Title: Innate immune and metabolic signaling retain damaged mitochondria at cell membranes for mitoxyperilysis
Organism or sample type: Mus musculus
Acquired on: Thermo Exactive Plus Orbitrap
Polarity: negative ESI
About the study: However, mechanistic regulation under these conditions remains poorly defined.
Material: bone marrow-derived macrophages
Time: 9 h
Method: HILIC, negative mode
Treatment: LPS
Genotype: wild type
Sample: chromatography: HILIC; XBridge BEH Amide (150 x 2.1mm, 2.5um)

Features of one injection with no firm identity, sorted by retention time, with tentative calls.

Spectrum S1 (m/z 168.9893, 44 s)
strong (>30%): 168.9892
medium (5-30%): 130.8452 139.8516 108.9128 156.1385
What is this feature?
Likely inorganic or metal-containing ion. (p = 0.65)

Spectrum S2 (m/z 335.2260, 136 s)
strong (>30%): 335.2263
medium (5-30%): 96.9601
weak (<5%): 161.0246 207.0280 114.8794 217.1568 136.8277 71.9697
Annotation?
Tentative formulas, best first: C17H35O4S-, score 0.82. If right, neutral C17H36O4S, [M-H]-. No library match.

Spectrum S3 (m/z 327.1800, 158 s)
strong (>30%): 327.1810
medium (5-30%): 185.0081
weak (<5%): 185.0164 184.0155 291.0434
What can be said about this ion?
Tentative composition C18H29O3S-. What was isolated is the M+2 isotope of that ion.

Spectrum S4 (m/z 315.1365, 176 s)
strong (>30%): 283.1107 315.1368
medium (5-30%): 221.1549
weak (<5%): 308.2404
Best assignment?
Precursor loses CH4O to 283.1107. Tentative formulas, best first: C15H24O5P-, score 0.87. If right, neutral C15H25O5P, [M-H]-. If C15H24O5P-: main product ions: 283.1107 C14H20O4P-, 221.1549 C14H21O2-. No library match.

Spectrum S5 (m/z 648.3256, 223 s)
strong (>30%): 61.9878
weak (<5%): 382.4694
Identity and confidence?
Tentative formulas, best first: C30H50NO14-, score 0.27. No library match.

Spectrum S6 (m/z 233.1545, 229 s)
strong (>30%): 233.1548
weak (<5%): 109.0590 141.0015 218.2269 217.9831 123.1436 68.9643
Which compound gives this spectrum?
Tentative composition C15H21O2-.

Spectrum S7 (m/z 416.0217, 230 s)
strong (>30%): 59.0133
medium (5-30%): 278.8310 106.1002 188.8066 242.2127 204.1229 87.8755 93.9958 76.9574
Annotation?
Low-mass fragments fit 59.0133 C2H3O2-. Tentative formulas, best first: C13H10N3O13-, score 0.12. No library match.

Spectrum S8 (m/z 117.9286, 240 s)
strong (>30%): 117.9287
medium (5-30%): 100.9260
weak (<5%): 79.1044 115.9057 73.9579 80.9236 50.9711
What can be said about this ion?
Likely inorganic or metal-containing ion. (p = 0.65)

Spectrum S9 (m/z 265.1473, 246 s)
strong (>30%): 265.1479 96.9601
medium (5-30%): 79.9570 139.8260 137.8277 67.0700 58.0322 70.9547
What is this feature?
Tentative formulas, best first: C12H25O4S-, score 0.13. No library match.

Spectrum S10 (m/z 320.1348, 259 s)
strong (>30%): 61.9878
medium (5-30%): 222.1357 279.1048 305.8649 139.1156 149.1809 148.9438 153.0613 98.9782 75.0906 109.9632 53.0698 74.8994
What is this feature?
Tentative composition C13H22NO8-. (p = 0.55).
Annotated peaks: 222.1357: C9H20NO5- (loss of C4H2O3)

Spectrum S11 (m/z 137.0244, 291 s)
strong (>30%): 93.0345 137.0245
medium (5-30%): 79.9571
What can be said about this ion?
C7H5O3-; most likely C7H6O3 as [M-H]-. No structure assigned. Likely class: Benzene and substituted derivatives. (p = 0.94).
Annotated peaks: 137.0245: precursor; 93.0345: C6H5O- (loss of CO2)
Structure candidates for C7H6O3 [M-H]-, most likely first: Salicylic acid, O=C(O)c1ccccc1O 0.30; 4-Hydroxybenzoic acid, O=C(O)c1ccc(O)cc1 0.07; 3,4-Dihydroxybenzaldehyde, O=Cc1ccc(O)c(O)c1 0.04; none of these 0.59

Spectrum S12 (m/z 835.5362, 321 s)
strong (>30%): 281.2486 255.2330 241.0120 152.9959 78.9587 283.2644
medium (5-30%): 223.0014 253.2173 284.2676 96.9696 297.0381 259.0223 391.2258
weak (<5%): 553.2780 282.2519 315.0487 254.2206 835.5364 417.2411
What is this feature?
Likely the lipid PS 40:6 (C46H78NO10P, [M-H]-). What was isolated is the M+1 isotope of that ion. (p = 0.87)

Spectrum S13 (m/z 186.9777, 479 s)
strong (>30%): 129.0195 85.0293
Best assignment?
No formula scored well. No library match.

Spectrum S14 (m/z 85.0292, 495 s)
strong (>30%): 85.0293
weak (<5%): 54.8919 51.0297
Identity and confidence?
Tentative composition C4H5O2-. Another ion of the same compound would help confirm this.

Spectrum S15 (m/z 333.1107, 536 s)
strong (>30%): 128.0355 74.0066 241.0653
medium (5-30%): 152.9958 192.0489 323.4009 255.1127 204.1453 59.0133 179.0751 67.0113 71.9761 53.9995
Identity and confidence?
Low-mass fragments fit 128.0355 C5H6NO3-, 59.0133 C2H3O2-. No formula scored well. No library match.
